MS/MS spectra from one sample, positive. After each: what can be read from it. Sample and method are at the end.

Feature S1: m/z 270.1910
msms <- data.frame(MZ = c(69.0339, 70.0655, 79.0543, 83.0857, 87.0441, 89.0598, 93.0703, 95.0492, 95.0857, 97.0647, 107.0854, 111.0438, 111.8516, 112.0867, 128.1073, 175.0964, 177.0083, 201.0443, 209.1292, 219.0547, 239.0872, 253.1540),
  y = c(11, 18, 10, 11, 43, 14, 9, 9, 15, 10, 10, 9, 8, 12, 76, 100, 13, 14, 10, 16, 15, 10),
  assignment = c("C4H5O+", NA, "C6H7+ (loss of C5H21NO6)", "C6H11+ (loss of C5H17NO6)", "C4H7O2+ (loss of C7H21NO4)", "C4H9O2+ (loss of C7H19NO4)", "C7H9+ (loss of C4H19NO6)", "C6H7O+ (loss of C5H21NO5)", "C7H11+ (loss of C4H17NO6)", "C6H9O+ (loss of C5H19NO5)", "C8H11+ (loss of C3H17NO6)", "C6H7O2+ (loss of C5H21NO4)", NA, NA, NA, "C8H15O4+ (loss of C3H13NO2)", NA, NA, NA, NA, NA, NA))
Call: Ion formula probably C11H28NO6+. Another ion of the same compound would help confirm this. Retention time: 0.8 min.

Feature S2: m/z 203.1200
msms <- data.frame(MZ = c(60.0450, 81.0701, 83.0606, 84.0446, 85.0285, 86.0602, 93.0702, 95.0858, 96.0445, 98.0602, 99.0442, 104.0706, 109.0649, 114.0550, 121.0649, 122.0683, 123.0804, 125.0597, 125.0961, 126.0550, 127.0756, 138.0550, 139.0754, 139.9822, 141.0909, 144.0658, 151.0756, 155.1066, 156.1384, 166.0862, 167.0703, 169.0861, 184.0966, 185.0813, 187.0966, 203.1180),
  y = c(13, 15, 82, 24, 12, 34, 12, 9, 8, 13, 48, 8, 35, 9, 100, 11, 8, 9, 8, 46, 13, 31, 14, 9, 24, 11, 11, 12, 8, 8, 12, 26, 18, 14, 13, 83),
  assignment = c("C2H6NO+ (loss of C10H9N)", "C6H9+ (loss of C6H6N2O)", "C4H7N2+ (loss of C8H8O)", "C4H6NO+ (loss of C8H9N)", NA, "C4H8NO+ (loss of C8H7N)", "C7H9+ (loss of C5H6N2O)", "C7H11+ (loss of C5H4N2O)", "C5H6NO+ (loss of C7H9N)", "C5H8NO+ (loss of C7H7N)", NA, NA, "C7H9O+ (loss of C5H6N2)", NA, "C8H9O+ (loss of C4H6N2)", NA, "C8H11O+ (loss of C4H4N2)", NA, "C8H13O+ (loss of C4H2N2)", NA, NA, NA, NA, NA, NA, NA, NA, NA, NA, NA, NA, NA, NA, NA, NA, "precursor"))
Call: C12H15N2O+; most likely C12H14N2O as [M+H]+. No structure assigned. Retention time: 0.8 min.

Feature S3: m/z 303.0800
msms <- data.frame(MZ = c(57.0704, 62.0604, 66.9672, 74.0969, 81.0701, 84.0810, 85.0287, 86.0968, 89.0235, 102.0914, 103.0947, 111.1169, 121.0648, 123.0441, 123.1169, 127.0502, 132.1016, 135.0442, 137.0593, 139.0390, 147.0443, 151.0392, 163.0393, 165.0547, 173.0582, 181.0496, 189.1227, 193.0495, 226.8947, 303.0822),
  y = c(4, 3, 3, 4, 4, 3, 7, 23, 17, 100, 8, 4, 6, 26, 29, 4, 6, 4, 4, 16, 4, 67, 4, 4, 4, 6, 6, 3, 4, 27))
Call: Candidate ion formulas, none certain: C15H15N2O3S+, score 0.62. The first would be C15H14N2O3S as [M+H]+. Under C15H15N2O3S+: peaks explained: 165.0547 C9H9O3+, 163.0393 C9H7O3+, 151.0392 C8H7O3+, 147.0443 C9H7O2+, 139.0390 C7H7O3+, 135.0442 C8H7O2+, 127.0502 C5H7N2O2+, 123.0441 C7H7O2+, 121.0648 C8H9O+, 89.0235 C3H5O3+, 85.0287 C4H5O2+, 81.0701 C6H9+. Retention time: 0.8 min.

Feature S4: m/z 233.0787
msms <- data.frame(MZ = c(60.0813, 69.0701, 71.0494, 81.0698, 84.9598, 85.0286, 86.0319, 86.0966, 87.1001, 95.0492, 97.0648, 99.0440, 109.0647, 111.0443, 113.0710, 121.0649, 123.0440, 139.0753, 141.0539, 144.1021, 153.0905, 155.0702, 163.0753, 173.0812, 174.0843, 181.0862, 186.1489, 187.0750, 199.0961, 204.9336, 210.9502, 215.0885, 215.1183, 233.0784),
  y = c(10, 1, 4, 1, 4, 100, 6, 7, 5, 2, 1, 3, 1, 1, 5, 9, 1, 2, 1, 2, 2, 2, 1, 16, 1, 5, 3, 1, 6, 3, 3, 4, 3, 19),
  assignment = c(NA, NA, NA, NA, NA, "C4H5O2+ (loss of C7H9NaO2)", NA, NA, NA, NA, NA, NA, NA, NA, NA, "C8H9O+ (loss of C3H5NaO3)", NA, NA, NA, NA, NA, NA, NA, "C8H13O4+ (loss of C3HNa)", NA, "C10H13O3+ (loss of CHNaO)", NA, NA, NA, NA, NA, NA, NA, "precursor"))
Call: Ion formula probably C11H14NaO4+. A better scan would help confirm this. Retention time: 0.8 min.

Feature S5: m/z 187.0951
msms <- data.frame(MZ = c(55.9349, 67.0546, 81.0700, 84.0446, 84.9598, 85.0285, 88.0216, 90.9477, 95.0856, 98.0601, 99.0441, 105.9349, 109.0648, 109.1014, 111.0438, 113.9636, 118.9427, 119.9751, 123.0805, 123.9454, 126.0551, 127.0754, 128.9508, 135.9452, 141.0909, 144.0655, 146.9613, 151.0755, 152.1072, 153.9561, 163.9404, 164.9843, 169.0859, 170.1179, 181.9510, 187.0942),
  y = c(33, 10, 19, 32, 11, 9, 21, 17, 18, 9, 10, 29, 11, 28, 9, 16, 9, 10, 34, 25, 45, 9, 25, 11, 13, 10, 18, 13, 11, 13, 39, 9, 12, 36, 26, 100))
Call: Neutral losses: H2O to 169.0859, CH2O2 to 141.0909. Fragments with one fitting formula: 144.0655 C6H10NO3+, 109.1014 C8H13+, 95.0856 C7H11+, 85.0285 C4H5O2+, 81.0700 C6H9+, 67.0546 C5H7+. Retention time: 0.7 min.

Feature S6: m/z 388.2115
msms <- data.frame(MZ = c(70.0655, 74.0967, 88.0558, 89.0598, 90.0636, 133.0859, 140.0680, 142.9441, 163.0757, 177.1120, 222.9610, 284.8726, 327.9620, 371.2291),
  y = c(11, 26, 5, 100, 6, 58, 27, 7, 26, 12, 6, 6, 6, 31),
  assignment = c("C4H8N+", "C4H12N+", NA, NA, NA, NA, NA, NA, "C10H11O2+", NA, NA, NA, NA, NA))
Call: Ion formula probably C22H30NO5+. A better scan would help confirm this. Retention time: 0.8 min.

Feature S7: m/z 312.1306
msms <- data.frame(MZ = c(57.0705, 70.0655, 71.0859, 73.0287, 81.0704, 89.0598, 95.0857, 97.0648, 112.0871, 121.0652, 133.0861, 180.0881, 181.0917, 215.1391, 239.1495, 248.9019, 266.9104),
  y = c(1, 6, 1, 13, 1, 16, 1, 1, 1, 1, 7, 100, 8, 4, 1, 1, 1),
  assignment = c(NA, "C4H8N+", NA, "C3H5O2+", NA, "C4H9O2+", NA, NA, NA, NA, "C6H13O3+ (loss of C6H5N5O2)", "C7H10N5O+ (loss of C5H8O4)", NA, NA, NA, NA, NA))
Call: Tentatively N2,N2-Dimethylguanosine, CN(C)c1nc2c(ncn2C2OC(CO)C(O)C2O)c(=O)[nH]1 or a related isomer (C12H17N5O5, [M+H]+). Retention time: 0.8 min.
Structure candidates for C12H17N5O5 [M+H]+, most likely first: N2,N2-Dimethylguanosine, CN(C)c1nc2c(ncn2C2OC(CO)C(O)C2O)c(=O)[nH]1 (18%); OCCNc1ncnc2c1ncn2C1OC(CO)C(O)C1O (3%); none of these (79%)

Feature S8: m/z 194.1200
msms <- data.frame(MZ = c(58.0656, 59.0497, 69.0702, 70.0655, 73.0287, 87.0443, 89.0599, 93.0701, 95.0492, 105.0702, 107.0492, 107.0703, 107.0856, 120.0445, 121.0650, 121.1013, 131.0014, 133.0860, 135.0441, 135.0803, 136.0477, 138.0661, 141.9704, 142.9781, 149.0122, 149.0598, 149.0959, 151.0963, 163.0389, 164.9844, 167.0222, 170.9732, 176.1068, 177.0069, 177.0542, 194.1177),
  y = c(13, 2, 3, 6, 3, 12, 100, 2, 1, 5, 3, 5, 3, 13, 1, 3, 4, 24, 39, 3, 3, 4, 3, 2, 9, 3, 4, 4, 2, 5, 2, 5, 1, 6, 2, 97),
  assignment = c("C3H8N+ (loss of C8H8O2)", NA, NA, "C4H8N+ (loss of C7H8O2)", NA, "C4H7O2+ (loss of C7H9N)", NA, NA, NA, "C8H9+ (loss of C3H7NO2)", NA, NA, NA, "C7H6NO+ (loss of C4H10O)", NA, NA, NA, NA, "C8H7O2+ (loss of C3H9N)", NA, NA, NA, NA, NA, NA, NA, NA, NA, NA, NA, NA, NA, NA, NA, NA, "precursor"))
Call: C11H16NO2+; most likely C11H15NO2 as [M+H]+. No structure assigned. Retention time: 0.8 min.

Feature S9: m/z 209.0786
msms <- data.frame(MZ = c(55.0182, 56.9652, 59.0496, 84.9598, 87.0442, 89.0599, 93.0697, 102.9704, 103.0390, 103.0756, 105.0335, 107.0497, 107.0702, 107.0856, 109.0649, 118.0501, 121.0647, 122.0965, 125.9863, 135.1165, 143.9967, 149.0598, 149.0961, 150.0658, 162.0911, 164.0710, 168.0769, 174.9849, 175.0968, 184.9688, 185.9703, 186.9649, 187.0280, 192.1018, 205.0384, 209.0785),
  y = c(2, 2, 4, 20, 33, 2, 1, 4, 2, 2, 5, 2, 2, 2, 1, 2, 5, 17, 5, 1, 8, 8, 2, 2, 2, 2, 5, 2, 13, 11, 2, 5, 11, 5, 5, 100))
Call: Ion formula C9H14NaO4+; adduct and structure open. Another ion of the same compound would help confirm this. Retention time: 0.8 min.

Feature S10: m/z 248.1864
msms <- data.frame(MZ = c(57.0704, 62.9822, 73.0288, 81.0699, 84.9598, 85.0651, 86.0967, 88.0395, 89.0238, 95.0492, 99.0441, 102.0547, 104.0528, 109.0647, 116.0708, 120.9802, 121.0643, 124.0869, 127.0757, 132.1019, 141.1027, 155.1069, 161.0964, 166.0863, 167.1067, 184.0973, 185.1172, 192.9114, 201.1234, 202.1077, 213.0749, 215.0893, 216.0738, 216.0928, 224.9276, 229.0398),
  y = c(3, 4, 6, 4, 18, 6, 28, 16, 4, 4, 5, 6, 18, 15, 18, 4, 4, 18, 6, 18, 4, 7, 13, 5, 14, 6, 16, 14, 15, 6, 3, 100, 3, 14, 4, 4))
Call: Ion formula probably C12H26NO4+. A better scan would help confirm this. Retention time: 0.7 min.

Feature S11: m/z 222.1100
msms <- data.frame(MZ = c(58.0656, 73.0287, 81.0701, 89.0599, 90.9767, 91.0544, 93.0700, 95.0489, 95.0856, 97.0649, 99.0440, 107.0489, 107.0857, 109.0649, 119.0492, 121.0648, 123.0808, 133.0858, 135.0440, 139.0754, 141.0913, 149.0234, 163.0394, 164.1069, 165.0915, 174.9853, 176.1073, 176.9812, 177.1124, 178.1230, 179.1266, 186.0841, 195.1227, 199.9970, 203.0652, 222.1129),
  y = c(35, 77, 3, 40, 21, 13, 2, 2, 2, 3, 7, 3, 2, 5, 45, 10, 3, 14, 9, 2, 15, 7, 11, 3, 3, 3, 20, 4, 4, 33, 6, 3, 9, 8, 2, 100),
  assignment = c("C3H8N+ (loss of C9H8O3)", "C3H5O2+ (loss of C9H11NO)", NA, NA, NA, "C7H7+ (loss of C5H9NO3)", NA, NA, NA, "C6H9O+ (loss of C6H7NO2)", "C5H7O2+ (loss of C7H9NO)", NA, NA, "C7H9O+ (loss of C5H7NO2)", "C8H7O+ (loss of C4H9NO2)", "C8H9O+ (loss of C4H7NO2)", "C8H11O+ (loss of C4H5NO2)", NA, "C8H7O2+ (loss of C4H9NO)", NA, "C8H13O2+ (loss of C4H3NO)", "C8H5O3+ (loss of C4H11N)", "C9H7O3+ (loss of C3H9N)", NA, NA, NA, "C11H14NO+ (loss of CH2O2)", NA, NA, "C11H16NO+ (loss of CO2)", NA, NA, NA, NA, NA, "precursor"))
Call: C12H16NO3+; most likely C12H15NO3 as [M+H]+. No structure assigned. Retention time: 0.8 min.

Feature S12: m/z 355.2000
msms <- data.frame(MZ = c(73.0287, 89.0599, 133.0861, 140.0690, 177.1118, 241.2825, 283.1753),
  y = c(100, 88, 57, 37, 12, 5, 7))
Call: Fragments with one fitting formula: 89.0599 C4H9O2+, 73.0287 C3H5O2+. Commonly read as 89.0599 (polyethylene glycol unit), though other structures fit. Retention time: 0.8 min.

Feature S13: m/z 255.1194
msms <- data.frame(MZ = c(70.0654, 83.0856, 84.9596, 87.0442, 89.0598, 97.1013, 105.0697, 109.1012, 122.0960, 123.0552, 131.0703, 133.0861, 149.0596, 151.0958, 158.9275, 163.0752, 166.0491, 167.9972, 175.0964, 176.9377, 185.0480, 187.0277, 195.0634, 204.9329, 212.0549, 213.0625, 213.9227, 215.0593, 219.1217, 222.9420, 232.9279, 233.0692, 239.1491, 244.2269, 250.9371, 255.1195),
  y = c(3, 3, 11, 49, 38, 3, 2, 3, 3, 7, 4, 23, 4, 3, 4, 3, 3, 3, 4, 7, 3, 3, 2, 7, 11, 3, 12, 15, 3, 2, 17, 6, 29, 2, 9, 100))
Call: Ion formula probably C11H20NaO5+. A better scan would help confirm this. Retention time: 0.8 min.

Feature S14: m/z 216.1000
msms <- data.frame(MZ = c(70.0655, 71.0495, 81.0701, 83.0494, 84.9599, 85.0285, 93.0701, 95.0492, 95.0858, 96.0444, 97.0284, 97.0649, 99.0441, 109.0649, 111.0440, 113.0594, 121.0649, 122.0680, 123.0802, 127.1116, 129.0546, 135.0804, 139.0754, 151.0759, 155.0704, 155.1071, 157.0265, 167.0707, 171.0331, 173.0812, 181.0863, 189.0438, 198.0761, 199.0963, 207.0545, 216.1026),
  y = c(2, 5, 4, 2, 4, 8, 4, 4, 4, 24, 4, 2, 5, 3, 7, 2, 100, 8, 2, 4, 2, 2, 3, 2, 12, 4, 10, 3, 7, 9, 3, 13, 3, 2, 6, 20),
  assignment = c(NA, "C4H7O+ (loss of C7H8NNaO)", NA, NA, NA, "C4H5O2+ (loss of C7H10NNa)", "C7H9+ (loss of C4H6NNaO2)", NA, NA, "C5H6NO+ (loss of C6H9NaO)", "C5H5O2+ (loss of C6H10NNa)", NA, "C5H7O2+ (loss of C6H8NNa)", NA, "C6H7O2+ (loss of C5H8NNa)", NA, "C8H9O+ (loss of C3H6NNaO)", NA, NA, NA, NA, NA, NA, NA, "C9H10NNa+•", NA, "C8H6NaO2+ (loss of C3H9N)", NA, NA, NA, NA, NA, NA, NA, NA, NA))
Call: C11H15NNaO2+; most likely C11H15NO2 as [M+Na]+. No structure assigned. Another ion of the same compound would help confirm this. Retention time: 0.8 min.

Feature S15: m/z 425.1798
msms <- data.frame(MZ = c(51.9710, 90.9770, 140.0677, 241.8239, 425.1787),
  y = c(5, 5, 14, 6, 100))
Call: Ion formula probably C19H30NaO9+. Another ion of the same compound would help confirm this. Retention time: 0.8 min.

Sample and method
Source: Homo sapiens
MS platform: Q Exactive
Sample: method: C18 reverse phase, positive ESI, Q Exactive; time: day 14; material: feces; extract: ethanol-water (9:1)
